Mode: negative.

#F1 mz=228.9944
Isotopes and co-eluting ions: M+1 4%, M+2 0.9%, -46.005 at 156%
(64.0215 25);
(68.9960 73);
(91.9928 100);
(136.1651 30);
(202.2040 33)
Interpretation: Composition C4H3F6O4-; not identified further. This scan alone may not settle the call. It comes off at 5.8 min. Energy setting: 53.

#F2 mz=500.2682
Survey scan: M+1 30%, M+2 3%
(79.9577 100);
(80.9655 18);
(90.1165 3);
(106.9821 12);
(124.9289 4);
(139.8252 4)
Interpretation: Likely CC(CC(=O)NCCS(=O)(=O)O)C1CCC2C3C(O)CC4CC(O)CCC4(C)C3CC(O)C12C or a close isomer (C25H43NO7S, [M-H]-). Likely class: Steroids and steroid derivatives. It comes off at 5.9 min. Energy setting: 53.
Possible structures for C25H43NO7S [M-H]- (probability): CC(CC(=O)NCCS(=O)(=O)O)C1CCC2C3C(O)CC4CC(O)CCC4(C)C3CC(O)C12C: 16%; CC(CC(=O)NCCS(=O)(=O)O)C1CCC2C3C(O)C(O)C4CC(O)CCC4(C)C3CCC12C (in silico): 4%; CC12CCC(O)CC1CC(O)C1C2CC(O)C2(C)C(CCCC(=O)NCCS(=O)(=O)O)CCC12: 3%; something else: 77%
Fragment ions: m/z 80.9655 HO3S-

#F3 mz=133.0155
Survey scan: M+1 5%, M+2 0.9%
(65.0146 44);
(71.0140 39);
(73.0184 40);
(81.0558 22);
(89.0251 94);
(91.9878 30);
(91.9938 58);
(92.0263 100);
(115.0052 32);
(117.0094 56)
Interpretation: Tentative composition C5HN4O-. This scan alone may not settle the call. Much of the strong signal is not assigned to this ion. It comes off at 6.0 min. Energy setting: 53.

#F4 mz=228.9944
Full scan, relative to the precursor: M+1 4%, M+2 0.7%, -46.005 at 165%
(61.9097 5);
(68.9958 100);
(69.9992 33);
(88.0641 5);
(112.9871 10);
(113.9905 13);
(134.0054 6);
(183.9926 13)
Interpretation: Composition C4H3F6O4-; not identified further. Likely class: Organooxygen compounds. This scan alone may not settle the call. It comes off at 6.0 min. Energy setting: 53.
Fragment ions: m/z 68.9958 CF3-

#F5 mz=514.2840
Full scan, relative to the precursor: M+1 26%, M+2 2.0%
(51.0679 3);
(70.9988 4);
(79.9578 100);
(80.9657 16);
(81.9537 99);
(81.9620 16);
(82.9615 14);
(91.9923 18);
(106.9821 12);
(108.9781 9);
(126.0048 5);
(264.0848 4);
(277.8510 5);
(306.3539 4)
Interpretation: Likely Taurocholic acid, CC(CCC(=O)NCCS(=O)(=O)O)C1CCC2C3C(O)CC4CC(O)CCC4(C)C3CC(O)C12C or a close isomer (C26H45NO7S, [M-H]-). It comes off at 6.1 min. Energy setting: 53.

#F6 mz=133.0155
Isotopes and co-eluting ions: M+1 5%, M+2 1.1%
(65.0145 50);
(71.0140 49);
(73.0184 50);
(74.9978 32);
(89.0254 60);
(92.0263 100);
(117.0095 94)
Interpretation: Tentative composition C5HN4O-. Much of the strong signal is not assigned to this ion. It comes off at 6.1 min. Energy setting: 53.

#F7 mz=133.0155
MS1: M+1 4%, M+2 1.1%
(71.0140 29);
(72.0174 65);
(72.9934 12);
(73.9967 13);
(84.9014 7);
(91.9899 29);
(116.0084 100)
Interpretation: Tentative composition C5HN4O-. This scan alone may not settle the call. Much of the strong signal is not assigned to this ion. It comes off at 6.2 min. Energy setting: 53.

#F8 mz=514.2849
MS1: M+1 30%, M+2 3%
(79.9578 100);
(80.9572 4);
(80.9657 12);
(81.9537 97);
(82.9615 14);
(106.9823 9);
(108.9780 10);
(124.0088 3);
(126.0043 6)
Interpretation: Likely Taurocholic acid, CC(CCC(=O)NCCS(=O)(=O)O)C1CCC2C3C(O)CC4CC(O)CCC4(C)C3CC(O)C12C or a close isomer (C26H45NO7S, [M-H]-). Likely class: Steroids and steroid derivatives. It comes off at 6.2 min. Energy setting: 53.
Possible structures for C26H45NO7S [M-H]- (probability): taurohyocholic acid, CC(CCC(=O)NCCS(=O)(=O)O)C1CCC2C3C(O)C(O)C4CC(O)CCC4(C)C3CCC12C: 7%; Taurocholic acid, CC(CCC(=O)NCCS(=O)(=O)O)C1CCC2C3C(O)CC4CC(O)CCC4(C)C3CC(O)C12C: 6%; CC(CCC(=O)NCCS(=O)(=O)O)C1CCC2C3(O)CCC4CC(O)CCC4(C)C3CC(O)C12C: 4%; something else: 83%
Fragment ions: m/z 80.9657 HO3S-; m/z 108.9780 CHO6-; m/z 126.0043 CH4NO6-

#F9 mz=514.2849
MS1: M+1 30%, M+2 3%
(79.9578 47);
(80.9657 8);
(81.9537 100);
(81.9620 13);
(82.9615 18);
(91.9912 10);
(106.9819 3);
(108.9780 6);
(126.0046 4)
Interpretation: Tentative composition C26H44NO7S-. Much of the strong signal is not assigned to this ion. It comes off at 6.2 min. Energy setting: 53.

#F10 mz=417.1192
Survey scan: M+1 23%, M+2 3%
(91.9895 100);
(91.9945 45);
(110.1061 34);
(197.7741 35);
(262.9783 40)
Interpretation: Tentative composition C21H21O9-. Much of the strong signal is not assigned to this ion. It comes off at 6.3 min. Energy setting: 53.

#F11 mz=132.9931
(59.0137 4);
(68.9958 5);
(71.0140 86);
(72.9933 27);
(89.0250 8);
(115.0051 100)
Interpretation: Small ions: 71.0140 C3H3O2-. The spectrum may be mixed. It comes off at 6.3 min. Energy setting: 53.

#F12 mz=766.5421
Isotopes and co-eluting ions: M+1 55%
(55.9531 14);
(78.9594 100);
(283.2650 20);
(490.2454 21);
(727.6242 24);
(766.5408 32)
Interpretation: Tentative composition C43H77NO8P-. This scan alone may not settle the call. It comes off at 6.3 min. Energy setting: 53.
Fragment ions: m/z 78.9594 O3P-; m/z 283.2650 C18H35O2-; m/z 766.5408 C43H77NO8P- precursor

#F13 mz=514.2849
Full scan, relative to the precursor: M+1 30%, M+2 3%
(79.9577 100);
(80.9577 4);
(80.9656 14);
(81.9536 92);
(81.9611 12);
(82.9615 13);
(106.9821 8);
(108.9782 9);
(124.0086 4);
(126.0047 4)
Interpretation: Likely Taurocholic acid, CC(CCC(=O)NCCS(=O)(=O)O)C1CCC2C3C(O)CC4CC(O)CCC4(C)C3CC(O)C12C or a close isomer (C26H45NO7S, [M-H]-). Much of the strong signal is not assigned to this ion. It comes off at 6.4 min. Energy setting: 53.

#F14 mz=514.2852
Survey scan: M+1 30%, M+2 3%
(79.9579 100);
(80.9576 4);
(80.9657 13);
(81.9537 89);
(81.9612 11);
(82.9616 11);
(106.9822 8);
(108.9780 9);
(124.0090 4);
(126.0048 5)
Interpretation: Likely Taurocholic acid, CC(CCC(=O)NCCS(=O)(=O)O)C1CCC2C3C(O)CC4CC(O)CCC4(C)C3CC(O)C12C or a close isomer (C26H45NO7S, [M-H]-). Likely class: Steroids and steroid derivatives. It comes off at 6.4 min. Energy setting: 53.
Possible structures for C26H45NO7S [M-H]- (probability): taurohyocholic acid, CC(CCC(=O)NCCS(=O)(=O)O)C1CCC2C3C(O)C(O)C4CC(O)CCC4(C)C3CCC12C: 7%; Taurocholic acid, CC(CCC(=O)NCCS(=O)(=O)O)C1CCC2C3C(O)CC4CC(O)CCC4(C)C3CC(O)C12C: 6%; CC(CCC(=O)NCCS(=O)(=O)O)C1CCC2C3(O)CCC4CC(O)CCC4(C)C3CC(O)C12C: 4%; something else: 83%
Fragment ions: m/z 80.9657 HO3S-; m/z 108.9780 CHO6-; m/z 126.0048 CH4NO6-

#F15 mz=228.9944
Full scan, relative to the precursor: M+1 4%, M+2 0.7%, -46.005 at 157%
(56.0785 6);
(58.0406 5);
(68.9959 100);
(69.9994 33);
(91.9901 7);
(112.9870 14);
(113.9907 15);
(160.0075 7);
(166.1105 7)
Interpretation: Composition C4H3F6O4-; not identified further. Likely class: Organooxygen compounds. This scan alone may not settle the call. It comes off at 6.4 min. Energy setting: 53.
Fragment ions: m/z 68.9959 CF3-

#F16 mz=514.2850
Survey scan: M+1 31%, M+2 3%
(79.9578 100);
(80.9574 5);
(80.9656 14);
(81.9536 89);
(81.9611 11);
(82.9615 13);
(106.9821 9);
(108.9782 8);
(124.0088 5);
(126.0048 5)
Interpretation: Likely Taurocholic acid, CC(CCC(=O)NCCS(=O)(=O)O)C1CCC2C3C(O)CC4CC(O)CCC4(C)C3CC(O)C12C or a close isomer (C26H45NO7S, [M-H]-). Likely class: Steroids and steroid derivatives. It comes off at 6.5 min. Energy setting: 53.
Possible structures for C26H45NO7S [M-H]- (probability): taurohyocholic acid, CC(CCC(=O)NCCS(=O)(=O)O)C1CCC2C3C(O)C(O)C4CC(O)CCC4(C)C3CCC12C: 7%; Taurocholic acid, CC(CCC(=O)NCCS(=O)(=O)O)C1CCC2C3C(O)CC4CC(O)CCC4(C)C3CC(O)C12C: 6%; CC(CCC(=O)NCCS(=O)(=O)O)C1CCC2C3(O)CCC4CC(O)CCC4(C)C3CC(O)C12C: 4%; something else: 83%
Fragment ions: m/z 80.9656 HO3S-; m/z 108.9782 CHO6-; m/z 126.0048 CH4NO6-

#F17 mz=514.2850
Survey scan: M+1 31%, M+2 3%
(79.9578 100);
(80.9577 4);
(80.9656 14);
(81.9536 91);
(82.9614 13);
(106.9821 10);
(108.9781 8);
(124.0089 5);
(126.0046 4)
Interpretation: Likely Taurocholic acid, CC(CCC(=O)NCCS(=O)(=O)O)C1CCC2C3C(O)CC4CC(O)CCC4(C)C3CC(O)C12C or a close isomer (C26H45NO7S, [M-H]-). Likely class: Steroids and steroid derivatives. It comes off at 6.5 min. Energy setting: 53.
Possible structures for C26H45NO7S [M-H]- (probability): taurohyocholic acid, CC(CCC(=O)NCCS(=O)(=O)O)C1CCC2C3C(O)C(O)C4CC(O)CCC4(C)C3CCC12C: 7%; Taurocholic acid, CC(CCC(=O)NCCS(=O)(=O)O)C1CCC2C3C(O)CC4CC(O)CCC4(C)C3CC(O)C12C: 6%; CC(CCC(=O)NCCS(=O)(=O)O)C1CCC2C3(O)CCC4CC(O)CCC4(C)C3CC(O)C12C: 4%; something else: 83%
Fragment ions: m/z 80.9656 HO3S-; m/z 108.9781 CHO6-; m/z 126.0046 CH4NO6-

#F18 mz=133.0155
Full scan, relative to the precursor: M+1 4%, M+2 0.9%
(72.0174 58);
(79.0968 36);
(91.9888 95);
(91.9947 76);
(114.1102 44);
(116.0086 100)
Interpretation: Tentative composition C5HN4O-. This scan alone may not settle the call. Much of the strong signal is not assigned to this ion. It comes off at 6.6 min. Energy setting: 53.

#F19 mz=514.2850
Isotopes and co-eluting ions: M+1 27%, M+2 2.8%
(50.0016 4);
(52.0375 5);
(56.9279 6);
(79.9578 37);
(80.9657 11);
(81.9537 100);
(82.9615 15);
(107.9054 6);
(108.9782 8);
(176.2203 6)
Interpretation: Tentative composition C26H44NO7S-. Much of the strong signal is not assigned to this ion. It comes off at 6.6 min. Energy setting: 53.

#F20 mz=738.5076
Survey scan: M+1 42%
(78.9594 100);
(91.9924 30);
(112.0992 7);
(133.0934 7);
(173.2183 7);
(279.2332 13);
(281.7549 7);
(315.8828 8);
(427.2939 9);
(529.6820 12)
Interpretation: Tentative composition C41H73NO8P-. This scan alone may not settle the call. It comes off at 6.7 min. Energy setting: 53.
Fragment ions: m/z 78.9594 O3P-; m/z 279.2332 C18H31O2-

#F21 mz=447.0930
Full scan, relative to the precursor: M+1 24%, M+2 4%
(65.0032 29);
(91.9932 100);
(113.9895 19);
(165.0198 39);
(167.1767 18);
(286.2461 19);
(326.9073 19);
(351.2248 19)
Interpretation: Composition C21H19O11-; not identified further. This scan alone may not settle the call. Much of the strong signal is not assigned to this ion. It comes off at 6.7 min. Energy setting: 53.

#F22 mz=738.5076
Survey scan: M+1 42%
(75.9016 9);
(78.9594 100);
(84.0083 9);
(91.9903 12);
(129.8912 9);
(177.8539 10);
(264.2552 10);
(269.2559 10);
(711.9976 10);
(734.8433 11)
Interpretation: Tentative composition C41H73NO8P-. It comes off at 6.7 min. Energy setting: 53.
Fragment ions: m/z 78.9594 O3P-; m/z 84.0083 C3H2NO2-

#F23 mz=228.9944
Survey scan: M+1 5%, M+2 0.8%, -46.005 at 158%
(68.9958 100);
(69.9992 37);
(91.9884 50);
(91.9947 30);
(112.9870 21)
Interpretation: Composition C4H3F6O4-; not identified further. This scan alone may not settle the call. It comes off at 6.8 min. Energy setting: 53.

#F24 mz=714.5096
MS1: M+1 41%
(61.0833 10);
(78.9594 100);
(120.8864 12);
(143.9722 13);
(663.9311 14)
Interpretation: Ranked ion formulas (unconfirmed): C39H73NO8P-, score 0.12. It comes off at 6.8 min. Energy setting: 53.

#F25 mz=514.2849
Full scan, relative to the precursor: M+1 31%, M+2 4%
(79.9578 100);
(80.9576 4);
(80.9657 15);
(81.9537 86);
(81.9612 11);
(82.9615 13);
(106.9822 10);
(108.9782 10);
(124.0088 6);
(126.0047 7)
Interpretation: Likely Taurocholic acid, CC(CCC(=O)NCCS(=O)(=O)O)C1CCC2C3C(O)CC4CC(O)CCC4(C)C3CC(O)C12C or a close isomer (C26H45NO7S, [M-H]-). Likely class: Steroids and steroid derivatives. It comes off at 6.9 min. Energy setting: 53.
Possible structures for C26H45NO7S [M-H]- (probability): taurohyocholic acid, CC(CCC(=O)NCCS(=O)(=O)O)C1CCC2C3C(O)C(O)C4CC(O)CCC4(C)C3CCC12C: 7%; Taurocholic acid, CC(CCC(=O)NCCS(=O)(=O)O)C1CCC2C3C(O)CC4CC(O)CCC4(C)C3CC(O)C12C: 6%; CC(CCC(=O)NCCS(=O)(=O)O)C1CCC2C3(O)CCC4CC(O)CCC4(C)C3CC(O)C12C: 4%; something else: 83%
Fragment ions: m/z 80.9657 HO3S-; m/z 108.9782 CHO6-; m/z 126.0047 CH4NO6-

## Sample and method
Sample origin: Mus musculus
MS platform: Thermo Q Exactive Orbitrap
Study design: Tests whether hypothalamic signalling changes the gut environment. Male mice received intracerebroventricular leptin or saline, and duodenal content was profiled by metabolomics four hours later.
Time: 4 h after injection
Material: duodenum intestinal content
Treatment: vehicle (saline)
Sample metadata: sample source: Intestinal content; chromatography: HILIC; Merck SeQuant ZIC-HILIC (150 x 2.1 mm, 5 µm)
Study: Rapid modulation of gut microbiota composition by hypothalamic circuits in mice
